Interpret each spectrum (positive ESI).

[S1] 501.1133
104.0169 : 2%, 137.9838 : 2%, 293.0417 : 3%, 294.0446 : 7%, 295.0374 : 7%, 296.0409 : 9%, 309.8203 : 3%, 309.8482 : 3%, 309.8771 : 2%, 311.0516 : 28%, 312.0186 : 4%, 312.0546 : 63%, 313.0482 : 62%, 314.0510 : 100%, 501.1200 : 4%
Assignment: No annotation. It comes off at 272 s.

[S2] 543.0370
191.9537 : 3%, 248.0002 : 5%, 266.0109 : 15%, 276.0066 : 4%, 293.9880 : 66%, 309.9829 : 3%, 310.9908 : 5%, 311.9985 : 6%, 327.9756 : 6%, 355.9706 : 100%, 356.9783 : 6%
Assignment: Likely inorganic or metal-containing ion. It comes off at 285 s.

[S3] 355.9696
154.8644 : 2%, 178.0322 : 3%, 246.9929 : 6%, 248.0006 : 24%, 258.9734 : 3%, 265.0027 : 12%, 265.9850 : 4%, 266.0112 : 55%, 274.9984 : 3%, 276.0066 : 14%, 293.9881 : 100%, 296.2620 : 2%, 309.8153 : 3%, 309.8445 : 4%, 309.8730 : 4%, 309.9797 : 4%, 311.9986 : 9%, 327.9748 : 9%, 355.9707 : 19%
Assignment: Likely iron adduct ion: FeC11H10NO9+. It comes off at 286 s.

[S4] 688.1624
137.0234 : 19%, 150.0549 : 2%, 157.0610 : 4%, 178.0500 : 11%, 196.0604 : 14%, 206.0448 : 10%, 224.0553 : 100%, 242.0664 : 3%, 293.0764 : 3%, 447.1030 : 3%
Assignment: [M+H]+ of C30H29N3O16, probably apo-Enterobactin, O=C(NC(COC(=O)C(COC(=O)C(CO)NC(=O)c1cccc(O)c1O)NC(=O)c1cccc(O)c1O)C(=O)O)c1cccc(O)c1O. Class: Peptidomimetics. It comes off at 319 s.
Structure candidates for C30H29N3O16 [M+H]+, most likely first: apo-Enterobactin, O=C(NC(COC(=O)C(COC(=O)C(CO)NC(=O)c1cccc(O)c1O)NC(=O)c1cccc(O)c1O)C(=O)O)c1cccc(O)c1O, p=72%; O=C(NC(CO)C(=O)N(C(=O)c1cccc(O)c1O)C(CO)C(=O)N(C(=O)c1cccc(O)c1O)C(CO)C(=O)O)c1cccc(O)c1O, p=6%; O=C(NC(CO)C(=O)OCC(NC(=O)c1cccc(O)c1O)C(=O)OC(=O)C(CO)NC(=O)c1cccc(O)c1O)c1cccc(O)c1O, p=5%; something else, p=17%
Peaks: 224.0553 C10H10NO5+; 206.0448 C10H8NO4+; 196.0604 C9H10NO4+ from *C(CO)NC(=O)c1cccc(O)c1O; 178.0500 C9H8NO3+; 157.0610 C6H9N2O3+; 137.0234 C7H5O3+ from *C(=O)c1cccc(O)c1O

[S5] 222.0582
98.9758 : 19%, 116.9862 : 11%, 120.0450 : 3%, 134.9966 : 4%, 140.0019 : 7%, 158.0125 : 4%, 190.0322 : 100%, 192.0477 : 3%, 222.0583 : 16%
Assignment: Likely calcium adduct ion: CaC5H16N3O2S+. It comes off at 325 s.

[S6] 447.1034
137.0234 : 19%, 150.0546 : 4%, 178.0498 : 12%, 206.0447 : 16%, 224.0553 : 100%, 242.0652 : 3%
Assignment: Best ion formula, uncertain: C20H19N2O10+. It comes off at 331 s.
Peaks: 224.0553 C10H10NO5+; 206.0447 C10H8NO4+; 178.0498 C9H8NO3+; 150.0546 C8H8NO2+; 137.0234 C7H5O3+

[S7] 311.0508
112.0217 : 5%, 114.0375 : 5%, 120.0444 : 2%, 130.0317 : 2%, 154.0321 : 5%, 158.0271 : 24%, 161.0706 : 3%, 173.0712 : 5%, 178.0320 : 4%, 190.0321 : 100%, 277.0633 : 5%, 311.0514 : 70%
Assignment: [M+H]+ of C13H14N2O3S2, probably O=C(O)C1CSC(C2CSC(c3ccccc3O)=N2)N1. It comes off at 338 s.
Structure candidates for C13H14N2O3S2 [M+H]+, most likely first: O=C(O)C1CSC(C2CSC(c3ccccc3O)=N2)N1, p=76%; something else, p=24%
Peaks: 311.0514 C13H15N2O3S2+ (precursor); 277.0633 C13H13N2O3S+ loss of H2S; 190.0321 C10H8NOS+; 173.0712 C10H9N2O+; 158.0271 C6H8NO2S+; 154.0321 C7H8NOS+; 114.0375 C5H8NS+; 112.0217 C5H6NS+

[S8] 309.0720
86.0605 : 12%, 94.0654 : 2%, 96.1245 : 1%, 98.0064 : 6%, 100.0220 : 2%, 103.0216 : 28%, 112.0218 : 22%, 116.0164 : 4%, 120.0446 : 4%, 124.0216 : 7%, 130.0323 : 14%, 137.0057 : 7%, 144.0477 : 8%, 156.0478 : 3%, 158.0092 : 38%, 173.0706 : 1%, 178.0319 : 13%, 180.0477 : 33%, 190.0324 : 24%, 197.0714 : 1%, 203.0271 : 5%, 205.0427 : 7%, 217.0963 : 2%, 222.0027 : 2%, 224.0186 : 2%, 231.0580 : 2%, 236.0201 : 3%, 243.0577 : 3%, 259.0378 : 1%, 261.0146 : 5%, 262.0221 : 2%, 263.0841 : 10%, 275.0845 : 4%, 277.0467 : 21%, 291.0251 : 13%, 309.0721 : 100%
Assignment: Ion C14H17N2O2S2+, likely [M+H]+ of C14H16N2O2S2; structure open. It comes off at 343 s.
Peaks: 309.0721 C14H17N2O2S2+ (precursor); 277.0467 C13H13N2OS2+ loss of CH4O; 275.0845 C14H15N2O2S+ loss of H2S; 263.0841 C13H15N2O2S+ loss of CH2S; 261.0146 C12H9N2OS2+ loss of C2H8O; 243.0577 C13H11N2OS+ loss of CH6OS; 236.0201 C11H10NOS2+ loss of C3H7NO; 231.0580 C12H11N2OS+ loss of C2H6OS; 217.0963 C12H13N2O2+ loss of C2H4S2; 205.0427 C10H9N2OS+; 203.0271 C10H7N2OS+; 190.0324 C10H8NOS+; 180.0477 C9H10NOS+; 178.0319 C9H8NOS+; 158.0092 C6H8NS2+; 156.0478 C7H10NOS+; 144.0477 C6H10NOS+; 137.0057 C7H5OS+; 130.0323 C5H8NOS+; 124.0216 C6H6NS+; 120.0446 C7H6NO+; 116.0164 C4H6NOS+; 112.0218 C5H6NS+; 103.0216 C4H7OS+; 100.0220 C4H6NS+; 98.0064 C4H4NS+; 94.0654 C6H8N+; 86.0605 C4H8NO+

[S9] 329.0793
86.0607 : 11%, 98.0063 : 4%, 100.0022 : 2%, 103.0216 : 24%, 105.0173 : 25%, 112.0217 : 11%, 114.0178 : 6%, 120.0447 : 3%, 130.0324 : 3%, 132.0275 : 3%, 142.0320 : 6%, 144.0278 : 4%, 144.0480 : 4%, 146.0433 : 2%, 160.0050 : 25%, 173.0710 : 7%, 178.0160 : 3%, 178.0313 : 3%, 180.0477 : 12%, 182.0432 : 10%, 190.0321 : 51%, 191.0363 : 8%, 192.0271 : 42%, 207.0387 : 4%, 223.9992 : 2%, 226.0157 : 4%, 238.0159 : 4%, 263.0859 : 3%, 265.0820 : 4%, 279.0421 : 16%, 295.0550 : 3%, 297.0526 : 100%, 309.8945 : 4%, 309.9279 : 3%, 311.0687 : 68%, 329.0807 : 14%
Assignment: Ranked ion formulas (unconfirmed): C11H18N2NaO6S+ (score 0.10, explains 94%). Mass differences fit H2O to 311.0687, CH4O to 297.0526. Low-mass fragments fit 114.0178 C4H4NO3+, 86.0607 C4H8NO+. It comes off at 347 s.

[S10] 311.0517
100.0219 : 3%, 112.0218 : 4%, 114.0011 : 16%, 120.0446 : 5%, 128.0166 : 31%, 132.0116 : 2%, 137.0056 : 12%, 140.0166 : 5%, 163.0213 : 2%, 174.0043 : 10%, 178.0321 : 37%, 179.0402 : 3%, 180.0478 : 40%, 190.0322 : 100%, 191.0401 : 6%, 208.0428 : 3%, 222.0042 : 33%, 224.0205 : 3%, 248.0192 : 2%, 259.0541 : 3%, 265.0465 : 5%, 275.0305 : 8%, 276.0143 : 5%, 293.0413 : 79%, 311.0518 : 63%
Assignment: Tentatively O=C(O)C1CSC(C2CSC(c3ccccc3O)=N2)N1 (C13H14N2O3S2, [M+H]+). It comes off at 373 s.
Structure candidates for C13H14N2O3S2 [M+H]+, most likely first: O=C(O)C1CSC(C2CSC(c3ccccc3O)=N2)N1, p=69%; something else, p=31%
Peaks: 311.0518 C13H15N2O3S2+ (precursor); 293.0413 C13H13N2O2S2+ loss of H2O; 276.0143 C13H10NO2S2+ loss of H2O + NH3; 275.0305 C13H11N2OS2+ loss of 2 H2O; 265.0465 C12H13N2OS2+ loss of CH2O2; 222.0042 C10H8NOS2+ loss of C3H7NO2; 190.0322 C10H8NOS+; 180.0478 C9H10NOS+; 178.0321 C9H8NOS+; 174.0043 C6H8NOS2+; 140.0166 C6H6NOS+; 137.0056 C7H5OS+; 128.0166 C5H6NOS+; 120.0446 C7H6NO+; 114.0011 C4H4NOS+; 112.0218 C5H6NS+

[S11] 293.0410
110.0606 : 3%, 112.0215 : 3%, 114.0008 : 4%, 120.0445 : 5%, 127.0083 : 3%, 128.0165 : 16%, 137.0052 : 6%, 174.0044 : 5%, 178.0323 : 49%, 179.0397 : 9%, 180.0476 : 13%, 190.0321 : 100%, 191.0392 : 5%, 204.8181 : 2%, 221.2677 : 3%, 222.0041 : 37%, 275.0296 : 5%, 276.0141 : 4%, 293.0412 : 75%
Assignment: Ion C13H13N2O2S2+, likely [M+H]+ of C13H12N2O2S2; structure open. It comes off at 376 s.
Structure candidates for C13H12N2O2S2 [M+H]+, most likely first: O=CC1=CSC(C2CSC(c3ccccc3O)=N2)N1 (in silico), p=15%; something else, p=85%
Peaks: 293.0412 C13H13N2O2S2+ (precursor); 275.0296 C13H11N2OS2+ loss of H2O; 222.0041 C10H8NOS2+ loss of C3H5NO; 190.0321 C10H8NOS+; 180.0476 C9H10NOS+; 178.0323 C9H8NOS+; 174.0044 C6H8NOS2+; 137.0052 C7H5OS+; 128.0165 C5H6NOS+; 120.0445 C7H6NO+; 114.0008 C4H4NOS+

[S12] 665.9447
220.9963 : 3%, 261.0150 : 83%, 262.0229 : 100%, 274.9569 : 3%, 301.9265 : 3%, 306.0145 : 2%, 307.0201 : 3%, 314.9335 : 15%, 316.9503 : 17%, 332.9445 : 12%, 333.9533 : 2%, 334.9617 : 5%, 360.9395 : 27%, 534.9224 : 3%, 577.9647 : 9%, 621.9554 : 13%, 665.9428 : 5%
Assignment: Likely inorganic or metal-containing ion. It comes off at 400 s.

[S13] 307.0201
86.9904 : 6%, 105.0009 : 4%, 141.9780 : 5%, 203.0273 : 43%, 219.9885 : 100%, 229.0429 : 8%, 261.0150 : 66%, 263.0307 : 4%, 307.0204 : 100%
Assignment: Tentatively O=C(O)C1CSC(c2csc(-c3ccccc3O)n2)=N1 (C13H10N2O3S2, [M+H]+). Class: Carboxylic acids and derivatives. It comes off at 403 s.
Structure candidates for C13H10N2O3S2 [M+H]+, most likely first: O=C(O)C1CSC(c2csc(-c3ccccc3O)n2)=N1, p=55%; C=COc1ccc2nc(C3=NC(C(=O)O)CS3)sc2c1, p=6%; O=C(O)C1CSC(C=Cc2nc3ccc(O)cc3s2)=N1, p=3%; something else, p=36%
Peaks: 307.0204 C13H11N2O3S2+ (precursor); 261.0150 C12H9N2OS2+ loss of CH2O2; 229.0429 C12H9N2OS+ loss of CH2O2S; 219.9885 C10H6NOS2+ loss of C3H5NO2; 203.0273 C10H7N2OS+; 141.9780 C5H4NS2+; 105.0009 C3H5O2S+; 86.9904 C3H3OS+

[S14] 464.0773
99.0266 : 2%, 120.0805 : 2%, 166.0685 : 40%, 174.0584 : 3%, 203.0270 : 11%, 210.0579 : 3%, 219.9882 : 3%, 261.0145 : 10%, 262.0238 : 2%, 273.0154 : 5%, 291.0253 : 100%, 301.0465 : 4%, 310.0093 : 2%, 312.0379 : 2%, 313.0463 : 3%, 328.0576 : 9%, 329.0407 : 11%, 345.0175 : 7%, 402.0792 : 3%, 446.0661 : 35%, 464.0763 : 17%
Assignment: Ion C20H22N3O4S3+, likely [M+H]+ of C20H21N3O4S3; structure open. It comes off at 405 s.
Structure candidates for C20H21N3O4S3 [M+H]+, most likely first: CC(C1=NC(C)(C(=O)O)CS1)C(O)C1CSC(c2csc(-c3ccccc3O)n2)=N1 (in silico), p=15%; something else, p=85%
Peaks: 464.0763 C20H22N3O4S3+ (precursor); 446.0661 C20H20N3O3S3+ loss of H2O; 329.0407 C16H13N2O2S2+; 328.0576 C16H14N3OS2+; 291.0253 C13H11N2O2S2+; 273.0154 C13H9N2OS2+; 261.0145 C12H9N2OS2+; 203.0270 C10H7N2OS+; 166.0685 C9H12NS+

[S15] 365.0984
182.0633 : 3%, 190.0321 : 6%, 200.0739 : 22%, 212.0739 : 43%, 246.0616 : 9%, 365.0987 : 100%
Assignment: Best ion formula, uncertain: C17H21N2O3S2+. It comes off at 452 s.
Peaks: 365.0987 C17H21N2O3S2+ (precursor); 246.0616 C10H16NO2S2+; 212.0739 C10H14NO2S+; 200.0739 C9H14NO2S+; 190.0321 C10H8NOS+; 182.0633 C9H12NOS+

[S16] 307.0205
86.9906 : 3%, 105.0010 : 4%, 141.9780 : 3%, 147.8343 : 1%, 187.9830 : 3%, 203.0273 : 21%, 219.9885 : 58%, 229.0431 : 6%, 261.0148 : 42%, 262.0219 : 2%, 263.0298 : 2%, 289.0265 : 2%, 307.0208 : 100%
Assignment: Tentatively O=C(O)C1CSC(c2csc(-c3ccccc3O)n2)=N1 (C13H10N2O3S2, [M+H]+). It comes off at 461 s.
Structure candidates for C13H10N2O3S2 [M+H]+, most likely first: O=C(O)C1CSC(c2csc(-c3ccccc3O)n2)=N1, p=55%; C=COc1ccc2nc(C3=NC(C(=O)O)CS3)sc2c1, p=6%; O=C(O)C1CSC(C=Cc2nc3ccc(O)cc3s2)=N1, p=3%; something else, p=36%
Peaks: 307.0208 C13H11N2O3S2+ (precursor); 261.0148 C12H9N2OS2+ loss of CH2O2; 229.0431 C12H9N2OS+ loss of CH2O2S; 219.9885 C10H6NOS2+ loss of C3H5NO2; 203.0273 C10H7N2OS+; 187.9830 C6H6NO2S2+; 141.9780 C5H4NS2+; 105.0010 C3H5O2S+; 86.9906 C3H3OS+

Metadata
Source: Escherichia coli
MS platform: Q Exactive
Method: native metabolomics
Strain: Nissle
Material: culture extract
Treatment: domoic acid
Dataset: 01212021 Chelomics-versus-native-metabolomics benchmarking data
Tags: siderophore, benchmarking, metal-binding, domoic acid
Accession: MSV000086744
